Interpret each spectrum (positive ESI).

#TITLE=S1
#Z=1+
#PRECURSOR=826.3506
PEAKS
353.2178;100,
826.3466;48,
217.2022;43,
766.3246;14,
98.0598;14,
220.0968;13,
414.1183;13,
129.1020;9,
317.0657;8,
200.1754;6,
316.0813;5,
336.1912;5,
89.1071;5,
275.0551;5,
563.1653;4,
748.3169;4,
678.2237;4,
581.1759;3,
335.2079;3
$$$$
Fragments with one fitting formula: 129.1020 C6H13N2O+, 98.0598 C5H8NO+. RT = 4.9 min

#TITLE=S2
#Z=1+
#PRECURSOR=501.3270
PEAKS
89.0594;100 [C4H9O2+],
133.0857;45,
87.0438;17 [C4H7O2+],
147.1014;12 [C7H15O3+],
103.0751;9 [C5H11O2+],
101.0594;8 [C5H9O2+],
177.1122;6 [C8H17O4+],
131.0701;3
$$$$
Ion formula probably C23H49O11+. Class: Organooxygen compounds. RT = 5.0 min

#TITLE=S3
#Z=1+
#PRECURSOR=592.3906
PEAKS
89.0594;100 [C4H9O2+],
133.0858;62,
87.0438;20 [C4H7O2+],
177.1122;14 [C8H17O4+],
131.0701;4 [C6H11O3+],
175.0965;3,
221.1387;3
$$$$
Ion C26H58NO13+, likely [M+NH4]+ of C26H54O13; structure open. Class: Organooxygen compounds. RT = 4.9 min.
Chance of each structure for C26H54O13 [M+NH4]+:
CCOCCOCCOCCOCCOCCOCCOCCOCCOCCOCCOCCOCCO 43%
OCCOCCOCCOCCOCCOCCCCOCCOCCOCCOCCOCCOCCO 5%
not listed 52%

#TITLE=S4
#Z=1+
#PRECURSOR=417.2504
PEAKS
127.0866;100 [C6H11N2O+],
72.0808;54 [C4H10N+],
159.0917;43 [C10H11N2+],
187.0866;35 [C11H11N2O+],
258.1601;32 [C15H20N3O+],
286.1552;20 [C16H20N3O2+],
132.0808;20 [C9H10N+],
301.1548;18 [C17H21N2O3+],
99.0917;11 [C5H11N2+],
130.0651;9 [C9H8N+],
318.1812;8 [C17H24N3O3+ (C5H9NO lost)],
144.0808;8 [C10H10N+],
213.1390;6 [C14H17N2+],
170.0601;5 [C11H8NO+],
86.0964;4 [C5H12N+]
$$$$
[M+H]+ of C22H32N4O4; a weak lead is CCC(C)C(NC(=O)C(Cc1c[nH]c2ccccc12)NC(=O)C(N)C(C)C)C(=O)O or something close to it. Class: Polypeptides. RT = 5.0 min

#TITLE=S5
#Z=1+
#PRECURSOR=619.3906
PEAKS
89.0596;100 [C4H9O2+],
133.0858;52,
87.0440;20 [C4H7O2+],
177.1121;10 [C8H17O4+],
318.1810;6,
189.0868;6,
233.1648;5,
131.0703;4 [C6H11O3+],
261.1597;3
$$$$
Ion formula probably C28H59O14+. RT = 5.0 min

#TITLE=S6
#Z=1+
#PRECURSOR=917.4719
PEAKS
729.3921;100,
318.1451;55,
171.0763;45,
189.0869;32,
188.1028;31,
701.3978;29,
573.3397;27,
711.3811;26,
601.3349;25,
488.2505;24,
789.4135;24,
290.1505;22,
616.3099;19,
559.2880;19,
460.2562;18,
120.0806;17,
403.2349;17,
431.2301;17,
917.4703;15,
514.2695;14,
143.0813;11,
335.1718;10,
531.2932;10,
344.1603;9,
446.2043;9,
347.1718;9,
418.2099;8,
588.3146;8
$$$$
Fragments with one fitting formula: 171.0763 C7H11N2O3+, 143.0813 C6H11N2O2+, 120.0806 C8H10N+. RT = 5.0 min

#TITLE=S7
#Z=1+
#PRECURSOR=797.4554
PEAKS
682.3920;100 [C35H52N7O7+],
797.4545;66 [C40H61N8O9+ precursor],
583.3244;55,
455.2658;53,
554.3344;49 [C30H44N5O5+],
698.3868;40 [C35H52N7O8+ (C5H9NO lost)],
342.1815;39 [C19H24N3O3+],
169.1336;35 [C9H17N2O+],
245.1289;33 [C14H17N2O2+],
217.1339;26 [C13H17N2O+],
427.2713;25,
197.1285;23 [C10H17N2O2+],
486.2714;20 [C25H36N5O5+],
654.3976;20,
120.0807;20 [C8H10N+],
358.2128;19 [C20H28N3O3+],
441.2505;17,
227.1029;17,
526.3391;16 [C29H44N5O4+],
472.2922;15 [C25H38N5O4+],
226.1190;14 [C10H16N3O3+],
601.3350;13,
242.1502;10 [C11H20N3O3+],
413.2557;10,
294.1819;10,
98.0599;8 [C5H8NO+],
555.3300;8,
126.0549;7 [C6H8NO2+]
$$$$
Ion C40H61N8O9+, likely [M+H]+ of C40H60N8O9; structure open. RT = 5.0 min.
Chance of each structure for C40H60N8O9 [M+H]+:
CC(C)CC(NC(=O)C(Cc1ccccc1)NC(=O)C1CCCN1C(=O)C1CCCN1C(=O)C(N)C(C)C)C(=O)NC(CCC(N)=O)C(=O)N1CCCC1C(=O)O 12%
not listed 88%

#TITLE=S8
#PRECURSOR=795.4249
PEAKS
230.1136;100 [C9H16N3O4+],
467.2492;61,
86.0963;41 [C5H12N+],
354.1653;38 [C16H24N3O6+],
439.2546;24,
197.1285;23 [C10H17N2O2+],
566.3167;21,
225.1233;11 [C11H17N2O3+],
102.0548;9 [C4H8NO2+],
213.0870;8 [C9H13N2O4+],
326.1718;7,
329.1815;6 [C14H25N4O5+],
133.0604;5 [C4H9N2O3+],
243.1351;4 [C12H15N6+],
127.0865;4 [C6H11N2O+],
86.0600;4,
171.0763;4,
230.1400;4,
421.2438;3
$$$$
Ion C36H59N8O12+, likely [M+H]+ of C36H58N8O12; structure open. RT = 4.9 min.
Chance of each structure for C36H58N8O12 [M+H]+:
CCC(C)C(NC(=O)C(CCC(=O)O)NC(=O)C(CC(C)C)NC(=O)C1CCC(=O)N1)C(=O)NC(C(=O)N1CCCC1C(=O)NC(CC(N)=O)C(=O)O)C(C)C (in silico) 8%
CCC(C)C(NC(=O)C1CCC(=O)N1)C(=O)NC(CCC(=O)O)C(=O)NC(C(=O)NC(C(=O)N1CCCC1C(=O)NC(CC(N)=O)C(=O)O)C(C)C)C(C)CC (in silico) 3%
not listed 89%

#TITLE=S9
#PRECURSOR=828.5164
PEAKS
89.0595;100 [C4H9O2+],
133.0858;82,
177.1122;20 [C8H17O4+],
131.0701;8 [C6H11O3+],
353.2187;7,
175.0965;7 [C8H15O4+],
221.1385;7 [C10H21O5+],
811.4907;5 [C36H75O19+ (NH3 lost)],
828.5171;5 [C36H78NO19+ precursor],
354.2219;5 [C26H28N+],
117.0909;5 [C6H13O2+],
217.2028;4,
309.1914;4,
265.1656;3
$$$$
[M+NH4]+ of C36H74O19; best candidate, uncertain: OCCOCCOCCOCCOCCOCCOCCOCCOCCOCCOCCOCCOCCOCCOCCOCCOCCOCCO. Class: Organooxygen compounds. RT = 4.9 min.
Chance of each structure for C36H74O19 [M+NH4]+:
OCCOCCOCCOCCOCCOCCOCCOCCOCCOCCOCCOCCOCCOCCOCCOCCOCCOCCO 67%
not listed 33%

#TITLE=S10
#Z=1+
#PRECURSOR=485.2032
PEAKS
84.0806;100 [C5H10N+],
70.0650;61 [C4H8N+],
235.1078;41 [C12H15N2O3+],
152.0340;18 [C7H6NO3+],
72.0806;17 [C4H10N+],
129.1020;12 [C6H13N2O+],
398.1350;10 [C20H20N3O6+ (C4H9NO lost)],
262.1186;8 [C13H16N3O3+],
86.0598;8 [C4H8NO+],
265.1185;7 [C13H17N2O4+],
416.1459;6 [C20H22N3O7+ (C4H7N lost)],
245.0921;5 [C13H13N2O3+],
137.0233;4 [C7H5O3+],
136.0755;4,
221.0922;3,
349.1869;3,
98.0598;3,
198.1600;3,
86.0962;3
$$$$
Ion formula probably C24H29N4O7+. RT = 4.9 min

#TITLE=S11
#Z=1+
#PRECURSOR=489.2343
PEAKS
84.0806;100 [C5H10N+],
72.0806;86 [C4H10N+],
89.1071;30 [C4H13N2+],
220.0969;29 [C12H14NO3+],
353.2182;15 [C17H29N4O4+],
489.2335;10 [C24H33N4O7+ precursor],
401.1345;6 [C20H21N2O7+ (C4H12N2 lost)],
217.2023;6 [C10H25N4O+],
137.0232;5 [C7H5O3+],
129.1020;4 [C6H13N2O+]
$$$$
Likely Cepaciachelin, NCCCCNC(=O)C(CCCCNC(=O)c1cccc(O)c1O)NC(=O)c1cccc(O)c1O (C24H32N4O7, [M+H]+). Class: Benzene and substituted derivatives. RT = 4.9 min.
Chance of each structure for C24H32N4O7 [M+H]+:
Cepaciachelin, NCCCCNC(=O)C(CCCCNC(=O)c1cccc(O)c1O)NC(=O)c1cccc(O)c1O 73%
not listed 27%

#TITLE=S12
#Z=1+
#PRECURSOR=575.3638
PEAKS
89.0596;100 [C4H9O2+],
133.0859;48,
87.0439;21 [C4H7O2+],
90.0630;18,
134.0893;12,
177.1124;7 [C8H17O4+],
88.0473;4,
131.0704;3,
178.1159;3
$$$$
[M+H]+ of C26H54O13; a weak lead is OCCOCCOCCOCCOCCOCCCCOCCOCCOCCOCCOCCOCCO or something close to it. Class: Organooxygen compounds. RT = 4.9 min

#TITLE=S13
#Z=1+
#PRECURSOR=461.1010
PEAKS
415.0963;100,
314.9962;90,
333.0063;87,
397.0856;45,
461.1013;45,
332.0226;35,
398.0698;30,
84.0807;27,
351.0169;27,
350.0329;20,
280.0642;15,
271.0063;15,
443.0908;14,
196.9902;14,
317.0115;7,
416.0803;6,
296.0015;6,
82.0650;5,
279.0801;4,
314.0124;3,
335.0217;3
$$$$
Precursor loses H2O to 443.0908. Fragments with one fitting formula: 84.0807 C5H10N+, 82.0650 C5H8N+. Tentative formulas, best first: C21H21N2O8S+ 0.31. RT = 5.0 min

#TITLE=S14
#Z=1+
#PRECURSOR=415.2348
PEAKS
70.0651;100 [C4H8N+],
125.0709;56 [C6H9N2O+],
159.0917;42 [C10H11N2+],
256.1447;40 [C15H18N3O+],
284.1398;30 [C16H18N3O2+],
89.0597;26,
301.1551;23 [C17H21N2O3+],
318.1815;11 [C17H24N3O3+ (C5H7NO lost)],
133.0859;10,
73.0284;9 [C3H5O2+],
144.0808;9 [C10H10N+],
130.0652;5 [C9H8N+],
132.0808;5 [C9H10N+],
97.0760;5 [C5H9N2+],
170.0602;4,
87.0440;4,
187.0867;3,
415.2343;3 [C22H31N4O4+ precursor]
$$$$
[M+H]+ of C22H30N4O4; a weak lead is CCC(C)C(NC(=O)C(Cc1c[nH]c2ccccc12)NC(=O)C1CCCN1)C(=O)O or something close to it. Class: Carboxylic acids and derivatives. RT = 4.9 min.
Chance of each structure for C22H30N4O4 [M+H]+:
CCC(C)C(NC(=O)C(Cc1c[nH]c2ccccc12)NC(=O)C1CCCN1)C(=O)O 24%
CC(C)CC(NC(=O)C(Cc1c[nH]c2ccccc12)NC(=O)C1CCCN1)C(=O)O 12%
not listed 64%

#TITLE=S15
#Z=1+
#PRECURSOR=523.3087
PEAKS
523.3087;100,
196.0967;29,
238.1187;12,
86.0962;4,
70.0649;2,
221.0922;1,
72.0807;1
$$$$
Fragments with one fitting formula: 86.0962 C5H12N+, 70.0649 C4H8N+. RT = 5.0 min

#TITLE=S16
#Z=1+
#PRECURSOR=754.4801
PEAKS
89.0594;100 [C4H9O2+],
133.0857;82,
87.0438;27 [C4H7O2+],
177.1122;19 [C8H17O4+],
131.0701;8 [C6H11O3+],
175.0966;6 [C8H15O4+],
221.1387;5 [C10H21O5+],
737.4545;4 [C33H69O17+ (NH3 lost)],
117.0908;4,
754.4794;3 [C33H72NO17+ precursor],
147.1015;3
$$$$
[M+NH4]+ of C33H68O17; a weak lead is OCCCOCCOCCOCCOCCOCCOCCOCCOCCOCCOCCOCCOCCOCCOCCOCCO or something close to it. RT = 5.0 min.
Chance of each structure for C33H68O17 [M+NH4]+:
COCCOCCOCCOCCOCCOCCOCCOCCOCCOCCOCCOCCOCCOCCOCCOCCO 30%
OCCCOCCOCCOCCOCCOCCOCCOCCOCCOCCOCCOCCOCCOCCOCCOCCO 4%
not listed 66%

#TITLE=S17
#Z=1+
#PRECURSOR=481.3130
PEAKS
195.1241;100 [C9H15N4O+],
86.0963;28 [C5H12N+],
463.3030;22 [C23H39N6O4+ (H2O lost)],
308.2086;19 [C15H26N5O2+],
196.1081;19 [C9H14N3O2+],
481.3131;8 [C23H41N6O5+ precursor],
263.1870;4,
213.1348;3
$$$$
Ion C23H41N6O5+, likely [M+H]+ of C23H40N6O5; structure open. Another ion of the same compound would help confirm this. RT = 5.0 min

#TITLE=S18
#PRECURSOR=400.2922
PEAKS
70.0649;100,
116.0704;77,
89.0595;60 [C4H9O2+],
84.0442;45,
103.0751;27 [C5H11O2+],
86.0962;21,
147.1015;18 [C7H15O3+],
120.0806;17,
71.0683;14,
117.0739;14,
72.0806;14,
101.0708;12,
217.1338;9,
169.1335;8,
101.0595;8 [C5H9O2+],
133.0858;7,
98.0598;7,
227.1029;6,
85.0476;6,
87.0438;6 [C4H7O2+],
218.1371;5,
245.1289;5,
121.0840;5,
205.1437;4 [C10H21O4+],
87.0995;4,
197.1286;4,
126.0548;4,
170.1368;3
$$$$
Ion formula probably C18H42NO8+. A better scan would help confirm this. RT = 5.0 min

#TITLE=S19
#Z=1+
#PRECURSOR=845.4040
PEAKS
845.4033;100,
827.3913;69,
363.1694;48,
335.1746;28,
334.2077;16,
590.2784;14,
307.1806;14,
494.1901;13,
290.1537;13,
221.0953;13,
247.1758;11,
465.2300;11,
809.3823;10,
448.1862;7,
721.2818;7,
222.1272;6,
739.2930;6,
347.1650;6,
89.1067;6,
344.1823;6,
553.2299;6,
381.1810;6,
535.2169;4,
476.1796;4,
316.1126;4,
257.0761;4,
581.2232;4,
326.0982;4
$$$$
Precursor loses H2O to 827.3913, 2 H2O to 809.3823. RT = 4.9 min

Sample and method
Species: Burkholderia
MS platform: Orbitrap ID-X
Study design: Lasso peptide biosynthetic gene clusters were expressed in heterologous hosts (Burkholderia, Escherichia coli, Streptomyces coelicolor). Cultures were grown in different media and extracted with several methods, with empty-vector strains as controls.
Extract: XAD resin
Method: Orbitrap ID-X LC-MS/MS
Medium: M9
Study: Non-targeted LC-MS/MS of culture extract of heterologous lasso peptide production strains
